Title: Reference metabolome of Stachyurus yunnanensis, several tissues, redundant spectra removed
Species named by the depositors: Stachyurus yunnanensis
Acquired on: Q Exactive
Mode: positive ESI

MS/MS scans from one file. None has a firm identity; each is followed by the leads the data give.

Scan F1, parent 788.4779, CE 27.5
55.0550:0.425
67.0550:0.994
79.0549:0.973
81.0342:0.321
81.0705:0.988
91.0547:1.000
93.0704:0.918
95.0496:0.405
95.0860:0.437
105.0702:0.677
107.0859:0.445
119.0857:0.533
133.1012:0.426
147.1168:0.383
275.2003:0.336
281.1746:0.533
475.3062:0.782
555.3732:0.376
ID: C40H70NO14+; most likely C40H66O14 as [M+NH4]+. No structure assigned.

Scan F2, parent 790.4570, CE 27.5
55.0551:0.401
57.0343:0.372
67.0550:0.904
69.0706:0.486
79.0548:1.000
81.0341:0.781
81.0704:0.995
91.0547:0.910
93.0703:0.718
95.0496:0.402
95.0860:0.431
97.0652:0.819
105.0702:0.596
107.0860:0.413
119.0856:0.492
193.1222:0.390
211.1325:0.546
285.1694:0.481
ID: By mass alone: 105.0702 C8H9+, 97.0652 C6H9O+, 93.0703 C7H9+, 91.0547 C7H7+, 81.0704 C6H9+, 81.0341 C5H5O+, 79.0548 C6H7+, 67.0550 C5H7+. Often a marker: 91.0547 (benzyl or tropylium); isomers are possible.

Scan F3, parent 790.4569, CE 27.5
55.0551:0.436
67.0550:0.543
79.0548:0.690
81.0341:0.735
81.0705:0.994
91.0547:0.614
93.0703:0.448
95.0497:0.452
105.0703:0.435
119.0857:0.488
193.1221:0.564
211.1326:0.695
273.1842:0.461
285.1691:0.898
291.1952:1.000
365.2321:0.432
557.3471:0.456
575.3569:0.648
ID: By mass alone: 119.0857 C9H11+, 105.0703 C8H9+, 95.0497 C6H7O+, 93.0703 C7H9+, 91.0547 C7H7+, 81.0705 C6H9+, 81.0341 C5H5O+, 79.0548 C6H7+. Often a marker: 91.0547 (benzyl or tropylium); isomers are possible.

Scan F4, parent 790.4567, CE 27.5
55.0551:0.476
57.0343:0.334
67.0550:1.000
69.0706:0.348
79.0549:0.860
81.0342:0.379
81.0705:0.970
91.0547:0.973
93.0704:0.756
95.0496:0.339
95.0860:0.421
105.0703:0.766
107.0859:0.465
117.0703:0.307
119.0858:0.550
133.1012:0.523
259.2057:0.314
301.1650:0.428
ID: By mass alone: 133.1012 C10H13+, 119.0858 C9H11+, 107.0859 C8H11+, 105.0703 C8H9+, 93.0704 C7H9+, 91.0547 C7H7+, 81.0705 C6H9+, 79.0549 C6H7+. Often a marker: 91.0547 (benzyl or tropylium); isomers are possible.

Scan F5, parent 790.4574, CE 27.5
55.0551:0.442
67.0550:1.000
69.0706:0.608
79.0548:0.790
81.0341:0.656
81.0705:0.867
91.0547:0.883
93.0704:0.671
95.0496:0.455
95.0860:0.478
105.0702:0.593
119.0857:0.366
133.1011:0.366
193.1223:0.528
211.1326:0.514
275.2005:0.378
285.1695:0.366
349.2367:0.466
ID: By mass alone: 105.0702 C8H9+, 95.0860 C7H11+, 93.0704 C7H9+, 91.0547 C7H7+, 81.0705 C6H9+, 81.0341 C5H5O+, 79.0548 C6H7+, 69.0706 C5H9+. Often a marker: 91.0547 (benzyl or tropylium); isomers are possible.

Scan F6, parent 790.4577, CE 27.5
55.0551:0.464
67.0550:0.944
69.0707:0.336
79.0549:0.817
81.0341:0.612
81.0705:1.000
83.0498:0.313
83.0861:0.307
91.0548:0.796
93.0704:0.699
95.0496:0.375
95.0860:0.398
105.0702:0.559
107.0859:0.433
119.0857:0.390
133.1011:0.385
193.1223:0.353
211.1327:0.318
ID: By mass alone: 107.0859 C8H11+, 105.0702 C8H9+, 95.0860 C7H11+, 93.0704 C7H9+, 91.0548 C7H7+, 81.0705 C6H9+, 81.0341 C5H5O+, 79.0549 C6H7+. Often a marker: 91.0548 (benzyl or tropylium); isomers are possible.

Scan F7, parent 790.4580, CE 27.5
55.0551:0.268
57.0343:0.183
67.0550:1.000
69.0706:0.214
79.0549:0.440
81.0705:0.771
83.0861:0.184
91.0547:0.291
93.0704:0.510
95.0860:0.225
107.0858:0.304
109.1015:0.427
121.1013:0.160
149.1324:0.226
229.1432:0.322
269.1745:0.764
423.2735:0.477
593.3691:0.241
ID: C39H68NO15+; most likely C39H64O15 as [M+NH4]+. No structure assigned.

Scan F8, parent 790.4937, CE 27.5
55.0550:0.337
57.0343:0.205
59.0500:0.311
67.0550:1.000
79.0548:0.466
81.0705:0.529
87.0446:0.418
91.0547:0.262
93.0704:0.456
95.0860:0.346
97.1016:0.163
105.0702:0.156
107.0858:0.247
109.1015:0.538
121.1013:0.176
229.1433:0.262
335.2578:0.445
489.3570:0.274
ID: By mass alone: 109.1015 C8H13+, 95.0860 C7H11+, 93.0704 C7H9+, 91.0547 C7H7+, 87.0446 C4H7O2+, 81.0705 C6H9+, 79.0548 C6H7+, 67.0550 C5H7+. Often a marker: 91.0547 (benzyl or tropylium); isomers are possible. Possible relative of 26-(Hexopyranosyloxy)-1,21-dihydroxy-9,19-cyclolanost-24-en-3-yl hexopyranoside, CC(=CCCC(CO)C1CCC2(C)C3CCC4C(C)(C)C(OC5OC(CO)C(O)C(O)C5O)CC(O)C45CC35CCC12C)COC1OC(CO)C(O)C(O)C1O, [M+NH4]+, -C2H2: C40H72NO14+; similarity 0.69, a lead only.

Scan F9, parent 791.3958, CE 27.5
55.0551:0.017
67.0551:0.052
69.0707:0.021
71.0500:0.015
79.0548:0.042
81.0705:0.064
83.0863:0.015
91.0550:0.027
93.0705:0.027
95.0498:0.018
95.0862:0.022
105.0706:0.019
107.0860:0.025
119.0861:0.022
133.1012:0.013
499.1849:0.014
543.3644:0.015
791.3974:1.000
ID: By mass alone: 119.0861 C9H11+, 107.0860 C8H11+, 105.0706 C8H9+, 95.0862 C7H11+, 95.0498 C6H7O+, 93.0705 C7H9+, 81.0705 C6H9+, 79.0548 C6H7+.

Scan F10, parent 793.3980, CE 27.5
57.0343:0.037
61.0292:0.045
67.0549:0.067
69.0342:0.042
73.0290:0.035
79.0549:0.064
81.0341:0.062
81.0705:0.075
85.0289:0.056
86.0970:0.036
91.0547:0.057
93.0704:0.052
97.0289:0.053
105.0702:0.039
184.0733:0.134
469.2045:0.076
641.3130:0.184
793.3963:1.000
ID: By mass alone: 97.0289 C5H5O2+, 93.0704 C7H9+, 91.0547 C7H7+, 85.0289 C4H5O2+, 81.0705 C6H9+, 81.0341 C5H5O+, 79.0549 C6H7+, 67.0549 C5H7+. Often a marker: 91.0547 (benzyl or tropylium); isomers are possible.

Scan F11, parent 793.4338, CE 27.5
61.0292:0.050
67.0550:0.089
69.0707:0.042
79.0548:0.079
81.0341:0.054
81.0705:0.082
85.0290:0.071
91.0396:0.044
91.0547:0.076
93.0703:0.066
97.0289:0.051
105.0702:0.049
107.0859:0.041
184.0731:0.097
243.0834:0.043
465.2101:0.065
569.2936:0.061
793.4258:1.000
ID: By mass alone: 97.0289 C5H5O2+, 93.0703 C7H9+, 91.0547 C7H7+, 85.0290 C4H5O2+, 81.0705 C6H9+, 81.0341 C5H5O+, 79.0548 C6H7+, 67.0550 C5H7+. Often a marker: 91.0547 (benzyl or tropylium); isomers are possible.

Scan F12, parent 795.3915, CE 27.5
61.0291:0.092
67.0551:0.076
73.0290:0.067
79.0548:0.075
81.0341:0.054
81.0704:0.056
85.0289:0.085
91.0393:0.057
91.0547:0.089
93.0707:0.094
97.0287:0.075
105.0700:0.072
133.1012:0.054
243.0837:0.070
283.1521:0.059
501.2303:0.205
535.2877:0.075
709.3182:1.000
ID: By mass alone: 105.0700 C8H9+, 97.0287 C5H5O2+, 91.0547 C7H7+, 91.0393 C3H7O3+, 85.0289 C4H5O2+, 79.0548 C6H7+, 73.0290 C3H5O2+, 61.0291 C2H5O2+.

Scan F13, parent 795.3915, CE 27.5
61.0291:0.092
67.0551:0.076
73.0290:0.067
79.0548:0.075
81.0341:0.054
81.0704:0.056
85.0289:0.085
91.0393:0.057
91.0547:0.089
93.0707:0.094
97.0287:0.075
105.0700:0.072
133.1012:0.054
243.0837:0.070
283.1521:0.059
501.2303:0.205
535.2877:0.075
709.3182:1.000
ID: By mass alone: 105.0700 C8H9+, 97.0287 C5H5O2+, 91.0547 C7H7+, 91.0393 C3H7O3+, 85.0289 C4H5O2+, 79.0548 C6H7+, 73.0290 C3H5O2+, 61.0291 C2H5O2+.

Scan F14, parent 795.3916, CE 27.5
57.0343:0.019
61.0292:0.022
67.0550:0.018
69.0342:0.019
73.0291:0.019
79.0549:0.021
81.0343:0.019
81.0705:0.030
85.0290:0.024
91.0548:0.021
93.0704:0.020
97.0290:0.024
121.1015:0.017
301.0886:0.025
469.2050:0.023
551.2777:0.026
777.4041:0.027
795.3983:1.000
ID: By mass alone: 97.0290 C5H5O2+, 93.0704 C7H9+, 91.0548 C7H7+, 85.0290 C4H5O2+, 81.0705 C6H9+, 79.0549 C6H7+, 73.0291 C3H5O2+, 69.0342 C4H5O+. Often a marker: 91.0548 (benzyl or tropylium); isomers are possible.

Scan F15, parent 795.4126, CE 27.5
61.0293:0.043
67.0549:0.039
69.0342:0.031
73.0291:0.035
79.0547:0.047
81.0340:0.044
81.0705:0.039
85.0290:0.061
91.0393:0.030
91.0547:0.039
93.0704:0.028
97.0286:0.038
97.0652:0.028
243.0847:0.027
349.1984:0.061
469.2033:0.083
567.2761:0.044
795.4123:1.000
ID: By mass alone: 97.0286 C5H5O2+, 91.0547 C7H7+, 85.0290 C4H5O2+, 81.0705 C6H9+, 81.0340 C5H5O+, 79.0547 C6H7+, 73.0291 C3H5O2+, 67.0549 C5H7+. Often a marker: 91.0547 (benzyl or tropylium); isomers are possible.

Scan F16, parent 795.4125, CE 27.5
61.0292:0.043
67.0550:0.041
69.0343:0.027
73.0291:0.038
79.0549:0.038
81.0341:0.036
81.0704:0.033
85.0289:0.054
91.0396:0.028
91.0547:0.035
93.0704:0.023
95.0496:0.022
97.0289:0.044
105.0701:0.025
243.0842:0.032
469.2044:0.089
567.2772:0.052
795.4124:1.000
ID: By mass alone: 97.0289 C5H5O2+, 91.0547 C7H7+, 91.0396 C3H7O3+, 85.0289 C4H5O2+, 81.0704 C6H9+, 81.0341 C5H5O+, 79.0549 C6H7+, 73.0291 C3H5O2+. Often a marker: 91.0547 (benzyl or tropylium); isomers are possible.

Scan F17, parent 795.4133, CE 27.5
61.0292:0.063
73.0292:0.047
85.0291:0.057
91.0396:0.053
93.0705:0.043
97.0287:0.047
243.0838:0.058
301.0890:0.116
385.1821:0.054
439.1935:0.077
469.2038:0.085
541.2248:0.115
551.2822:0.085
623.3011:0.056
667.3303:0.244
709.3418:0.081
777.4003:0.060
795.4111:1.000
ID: Fragment formulas: 667.3303 C32H52NaO13+, 541.2248 C24H38NaO12+, 301.0890 C11H18NaO8+. C39H64NaO15+; most likely C39H64O15 as [M+Na]+. No structure assigned.

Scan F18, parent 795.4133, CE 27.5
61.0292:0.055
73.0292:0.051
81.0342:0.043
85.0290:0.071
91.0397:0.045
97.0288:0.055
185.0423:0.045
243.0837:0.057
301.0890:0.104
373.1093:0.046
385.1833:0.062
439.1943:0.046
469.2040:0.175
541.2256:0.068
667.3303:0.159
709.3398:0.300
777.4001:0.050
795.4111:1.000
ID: By mass alone: 97.0288 C5H5O2+, 91.0397 C3H7O3+, 85.0290 C4H5O2+, 81.0342 C5H5O+, 73.0292 C3H5O2+.

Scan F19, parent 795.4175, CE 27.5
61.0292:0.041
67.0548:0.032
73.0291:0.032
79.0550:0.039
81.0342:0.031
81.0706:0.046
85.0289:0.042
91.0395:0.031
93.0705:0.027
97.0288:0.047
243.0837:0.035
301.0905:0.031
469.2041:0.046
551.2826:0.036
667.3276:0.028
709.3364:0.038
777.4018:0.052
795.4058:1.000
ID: By mass alone: 97.0288 C5H5O2+, 91.0395 C3H7O3+, 85.0289 C4H5O2+, 81.0706 C6H9+, 81.0342 C5H5O+, 79.0550 C6H7+, 73.0291 C3H5O2+, 67.0548 C5H7+.

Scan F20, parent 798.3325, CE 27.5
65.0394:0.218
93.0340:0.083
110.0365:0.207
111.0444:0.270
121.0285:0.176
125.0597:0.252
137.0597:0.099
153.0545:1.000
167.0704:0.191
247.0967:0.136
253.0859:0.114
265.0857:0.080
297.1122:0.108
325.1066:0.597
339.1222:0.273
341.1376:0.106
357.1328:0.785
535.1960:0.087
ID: By mass alone: 153.0545 C8H9O3+, 125.0597 C7H9O2+, 111.0444 C6H7O2+, 93.0340 C6H5O+.

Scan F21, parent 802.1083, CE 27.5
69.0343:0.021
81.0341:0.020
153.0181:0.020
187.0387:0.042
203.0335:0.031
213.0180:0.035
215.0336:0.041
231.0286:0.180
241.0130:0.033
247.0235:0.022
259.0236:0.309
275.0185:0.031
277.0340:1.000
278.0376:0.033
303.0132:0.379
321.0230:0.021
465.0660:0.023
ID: [M+NH4]+ of C34H24O22; a weak lead is Pedunculagin, O=C1OCC2OC(O)C3OC(=O)c4cc(O)c(O)c(O)c4-c4c(cc(O)c(O)c4O)C(=O)OC3C2OC(=O)c2cc(O)c(O)c(O)c2-c2c1cc(O)c(O)c2O or something close to it.
Ranked candidates for C34H24O22 [M+NH4]+: Pedunculagin, O=C1OCC2OC(O)C3OC(=O)c4cc(O)c(O)c(O)c4-c4c(cc(O)c(O)c4O)C(=O)OC3C2OC(=O)c2cc(O)c(O)c(O)c2-c2c1cc(O)c(O)c2O, p=18% | other, p=82%

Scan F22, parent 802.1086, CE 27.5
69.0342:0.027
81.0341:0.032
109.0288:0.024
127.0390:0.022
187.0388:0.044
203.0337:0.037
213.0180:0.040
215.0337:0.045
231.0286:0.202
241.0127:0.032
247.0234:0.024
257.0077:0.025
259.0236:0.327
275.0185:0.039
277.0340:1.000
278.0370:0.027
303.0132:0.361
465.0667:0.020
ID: Main product ions: 277.0340 C13H9O7+, 259.0236 C13H7O6+, 231.0286 C12H7O5+, 215.0337 C12H7O4+. [M+NH4]+ of C34H24O22; a weak lead is Pedunculagin, O=C1OCC2OC(O)C3OC(=O)c4cc(O)c(O)c(O)c4-c4c(cc(O)c(O)c4O)C(=O)OC3C2OC(=O)c2cc(O)c(O)c(O)c2-c2c1cc(O)c(O)c2O or something close to it.
Ranked candidates for C34H24O22 [M+NH4]+: Pedunculagin, O=C1OCC2OC(O)C3OC(=O)c4cc(O)c(O)c(O)c4-c4c(cc(O)c(O)c4O)C(=O)OC3C2OC(=O)c2cc(O)c(O)c(O)c2-c2c1cc(O)c(O)c2O, p=18% | other, p=82%

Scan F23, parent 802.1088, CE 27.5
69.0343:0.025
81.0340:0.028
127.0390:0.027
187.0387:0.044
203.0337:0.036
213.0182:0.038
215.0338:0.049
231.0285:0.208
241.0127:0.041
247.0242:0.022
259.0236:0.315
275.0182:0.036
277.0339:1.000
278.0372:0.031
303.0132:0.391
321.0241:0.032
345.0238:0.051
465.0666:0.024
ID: Peaks explained: 345.0238 C16H9O9+, 277.0339 C13H9O7+, 259.0236 C13H7O6+, 231.0285 C12H7O5+, 215.0338 C12H7O4+, 187.0387 C11H7O3+. [M+NH4]+ of C34H24O22; a weak lead is Pedunculagin, O=C1OCC2OC(O)C3OC(=O)c4cc(O)c(O)c(O)c4-c4c(cc(O)c(O)c4O)C(=O)OC3C2OC(=O)c2cc(O)c(O)c(O)c2-c2c1cc(O)c(O)c2O or something close to it.
Ranked candidates for C34H24O22 [M+NH4]+: Pedunculagin, O=C1OCC2OC(O)C3OC(=O)c4cc(O)c(O)c(O)c4-c4c(cc(O)c(O)c4O)C(=O)OC3C2OC(=O)c2cc(O)c(O)c(O)c2-c2c1cc(O)c(O)c2O, p=18% | other, p=82%

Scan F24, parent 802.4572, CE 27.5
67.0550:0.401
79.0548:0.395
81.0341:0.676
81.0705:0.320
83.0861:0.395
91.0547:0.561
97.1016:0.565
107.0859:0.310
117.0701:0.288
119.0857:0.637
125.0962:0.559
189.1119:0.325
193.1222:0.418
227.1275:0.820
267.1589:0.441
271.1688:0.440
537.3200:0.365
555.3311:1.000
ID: By mass alone: 125.0962 C8H13O+, 119.0857 C9H11+, 97.1016 C7H13+, 91.0547 C7H7+, 83.0861 C6H11+, 81.0705 C6H9+, 81.0341 C5H5O+, 79.0548 C6H7+. Often a marker: 91.0547 (benzyl or tropylium); isomers are possible.

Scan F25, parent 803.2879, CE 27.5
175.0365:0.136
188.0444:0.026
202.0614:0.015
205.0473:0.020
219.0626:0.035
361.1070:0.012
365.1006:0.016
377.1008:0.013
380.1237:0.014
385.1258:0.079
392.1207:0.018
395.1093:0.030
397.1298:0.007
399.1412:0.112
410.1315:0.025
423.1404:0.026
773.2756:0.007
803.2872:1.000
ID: C41H48NaO15+; most likely C41H48O15 as [M+Na]+. No structure assigned.
Ranked candidates for C41H48O15 [M+Na]+: COc1cc(C(O)C(CO)Oc2ccc(C(O)C(CO)Oc3c(OC)cc(C4Oc5c(OC)cc(C=CCO)cc5C4CO)cc3OC)cc2OC)ccc1O (in silico), p=21% | other, p=79%
